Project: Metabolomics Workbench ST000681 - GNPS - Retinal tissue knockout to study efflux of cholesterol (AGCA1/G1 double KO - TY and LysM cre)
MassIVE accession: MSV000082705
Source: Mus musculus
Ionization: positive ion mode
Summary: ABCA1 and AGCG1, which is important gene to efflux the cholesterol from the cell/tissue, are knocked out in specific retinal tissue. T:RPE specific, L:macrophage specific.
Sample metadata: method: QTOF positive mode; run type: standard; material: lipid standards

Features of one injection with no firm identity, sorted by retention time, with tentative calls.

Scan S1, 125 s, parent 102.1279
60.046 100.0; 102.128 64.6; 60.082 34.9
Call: Ion formula probably C6H16N+. Some main peaks are unassigned, so the spectrum may be mixed.

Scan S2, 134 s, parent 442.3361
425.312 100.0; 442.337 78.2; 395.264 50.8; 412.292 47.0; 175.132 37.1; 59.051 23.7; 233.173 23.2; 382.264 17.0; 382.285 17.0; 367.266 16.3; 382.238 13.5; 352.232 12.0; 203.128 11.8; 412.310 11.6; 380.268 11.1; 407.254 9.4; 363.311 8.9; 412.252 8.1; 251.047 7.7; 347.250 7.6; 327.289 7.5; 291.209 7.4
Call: Formula: undetermined. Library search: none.

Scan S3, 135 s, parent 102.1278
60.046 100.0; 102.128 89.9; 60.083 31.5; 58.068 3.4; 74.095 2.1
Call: Ion formula probably C6H16N+. Some main peaks are unassigned, so the spectrum may be mixed.

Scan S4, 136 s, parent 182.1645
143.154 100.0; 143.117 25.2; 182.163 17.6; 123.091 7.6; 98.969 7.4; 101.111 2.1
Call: Fragments with one fitting formula: 123.091 C7H11N2+. Candidate ion formulas, none certain: C10H20N3+ (58% of fragment height). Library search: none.

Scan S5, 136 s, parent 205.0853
149.023 100.0 [C8H5O3+ (C4H8 lost)]; 143.155 48.0; 143.118 20.0; 121.028 16.2 [C7H5O2+ (C5H8O lost)]; 57.071 7.1 [C4H9+]; 182.162 4.9; 182.129 3.9; 140.004 2.6; 122.957 2.4; 121.046 2.4
Call: [M+H-H2O]+ of C12H14O4; probably Monobutyl phthalate, CCCCOC(=O)c1ccccc1C(=O)O or a near isomer. Likely class: Benzene and substituted derivatives. (p = 0.75).
Candidates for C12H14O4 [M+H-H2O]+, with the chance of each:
- Monobutyl phthalate, CCCCOC(=O)c1ccccc1C(=O)O, p=45%
- not listed, p=55%

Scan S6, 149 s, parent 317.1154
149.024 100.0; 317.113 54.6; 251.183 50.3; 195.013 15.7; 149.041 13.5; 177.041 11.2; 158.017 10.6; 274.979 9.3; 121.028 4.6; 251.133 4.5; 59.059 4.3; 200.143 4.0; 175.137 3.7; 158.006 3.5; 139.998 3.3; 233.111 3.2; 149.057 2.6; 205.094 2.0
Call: Ion formula probably C16H22KO4+. This ion alone may not settle the call.

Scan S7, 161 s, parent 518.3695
381.301 100.0 [C23H41O4+]; 159.064 95.1 [C7H11O4+]; 518.369 53.9 [C27H52NO8+ precursor]; 441.322 31.6 [C25H45O6+ (C2H7NO2 lost)]; 401.212 15.2; 501.337 10.8; 483.371 8.5; 265.256 7.0; 327.079 3.8; 247.244 2.6; 227.129 2.3; 313.269 2.0
Call: [M+NH4]+ of C27H48O8; a weak lead is 2,3-diacetyloxypropyl 12-acetyloxyoctadecanoate, CCCCCCC(CCCCCCCCCCC(=O)OCC(COC(C)=O)OC(C)=O)OC(C)=O or something close to it. (p = 0.52).
Candidates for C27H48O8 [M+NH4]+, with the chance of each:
- 2,3-diacetyloxypropyl 12-acetyloxyoctadecanoate, CCCCCCC(CCCCCCCCCCC(=O)OCC(COC(C)=O)OC(C)=O)OC(C)=O, p=22%
- 1,3-diacetyloxypropan-2-yl 12-acetyloxyoctadecanoate, CCCCCCC(CCCCCCCCCCC(=O)OC(COC(C)=O)COC(C)=O)OC(C)=O, p=7%
- 2,3-diacetyloxypropyl 10-acetyloxyoctadecanoate, CCCCCCCCC(CCCCCCCCC(=O)OCC(COC(C)=O)OC(C)=O)OC(C)=O, p=4%
- not listed, p=67%

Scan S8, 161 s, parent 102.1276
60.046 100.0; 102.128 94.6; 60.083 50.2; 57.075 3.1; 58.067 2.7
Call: Ion formula probably C6H16N+. Some main peaks are unassigned, so the spectrum may be mixed.

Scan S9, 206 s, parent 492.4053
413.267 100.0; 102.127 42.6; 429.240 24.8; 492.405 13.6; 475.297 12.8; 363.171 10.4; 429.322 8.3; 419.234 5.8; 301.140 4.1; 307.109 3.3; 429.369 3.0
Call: The ion is C30H54NO4+. This scan alone may not settle the call. Some main peaks are unassigned, so the spectrum may be mixed.

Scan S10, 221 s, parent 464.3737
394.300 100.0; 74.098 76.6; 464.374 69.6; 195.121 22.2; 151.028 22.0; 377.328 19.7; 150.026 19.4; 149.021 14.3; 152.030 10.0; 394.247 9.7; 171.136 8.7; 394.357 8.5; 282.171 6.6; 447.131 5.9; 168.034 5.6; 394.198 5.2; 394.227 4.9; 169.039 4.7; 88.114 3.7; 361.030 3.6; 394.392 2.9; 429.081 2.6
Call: Ion formula probably C28H50NO4+. This scan alone may not settle the call. Some main peaks are unassigned, so the spectrum may be mixed.

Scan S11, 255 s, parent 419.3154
419.316 100.0 [C26H43O4+ precursor]; 149.022 98.5 [C8H5O3+]; 293.176 20.0 [C17H25O4+]; 167.033 10.8 [C8H7O4+]; 71.086 9.5 [C5H11+]; 275.164 8.1 [C17H23O3+]; 57.073 5.1; 329.193 4.4; 85.101 4.3 [C6H13+]; 383.335 4.0; 127.147 3.7; 387.206 3.1; 384.327 2.6; 59.062 2.5; 301.145 2.2
Call: [M+H]+ of C26H42O4; probably Diisononyl phthalate, CC(C)CCCCCCOC(=O)c1ccccc1C(=O)OCCCCCCC(C)C or a near isomer. Likely class: Benzene and substituted derivatives. (p = 0.75).
Candidates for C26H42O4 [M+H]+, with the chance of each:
- Diisononyl phthalate, CC(C)CCCCCCOC(=O)c1ccccc1C(=O)OCCCCCCC(C)C, p=75%
- Bis(3,5,5-trimethylhexyl) phthalate, CC(CCOC(=O)c1ccccc1C(=O)OCCC(C)CC(C)(C)C)CC(C)(C)C, p=8%
- not listed, p=17%

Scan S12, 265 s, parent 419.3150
419.315 100.0 [C26H43O4+ precursor]; 149.023 99.7 [C8H5O3+]; 293.174 17.6 [C17H25O4+]; 71.087 11.8; 275.164 11.0 [C17H23O3+]; 167.033 9.9 [C8H7O4+]; 57.072 6.0; 85.102 4.7 [C6H13+]; 127.148 4.5 [C9H19+]; 360.326 2.2
Call: [M+H]+ of C26H42O4; probably Diisononyl phthalate, CC(C)CCCCCCOC(=O)c1ccccc1C(=O)OCCCCCCC(C)C or a near isomer. Likely class: Benzene and substituted derivatives. (p = 0.76).
Candidates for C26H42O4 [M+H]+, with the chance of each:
- Diisononyl phthalate, CC(C)CCCCCCOC(=O)c1ccccc1C(=O)OCCCCCCC(C)C, p=76%
- Bis(3,5,5-trimethylhexyl) phthalate, CC(CCOC(=O)c1ccccc1C(=O)OCCC(C)CC(C)(C)C)CC(C)(C)C, p=8%
- not listed, p=16%

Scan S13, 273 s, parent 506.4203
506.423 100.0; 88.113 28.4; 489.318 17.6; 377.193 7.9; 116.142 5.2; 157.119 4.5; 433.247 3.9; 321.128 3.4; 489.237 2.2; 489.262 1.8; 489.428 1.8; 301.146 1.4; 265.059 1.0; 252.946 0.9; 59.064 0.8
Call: Fragments with one fitting formula: 116.142 C7H18N+, 88.113 C5H14N+. Formula: undetermined. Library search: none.

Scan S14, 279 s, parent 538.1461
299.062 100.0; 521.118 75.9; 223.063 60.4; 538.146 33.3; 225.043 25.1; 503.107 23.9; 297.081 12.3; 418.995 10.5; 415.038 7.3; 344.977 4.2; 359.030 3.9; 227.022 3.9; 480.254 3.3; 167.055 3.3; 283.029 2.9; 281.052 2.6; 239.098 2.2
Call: Likely siloxane background ion. (p = 0.95)

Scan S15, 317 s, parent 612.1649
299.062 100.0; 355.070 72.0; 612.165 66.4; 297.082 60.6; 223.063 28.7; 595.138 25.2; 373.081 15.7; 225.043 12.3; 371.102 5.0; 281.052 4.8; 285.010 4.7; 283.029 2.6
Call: Likely siloxane background ion. (p = 0.95)
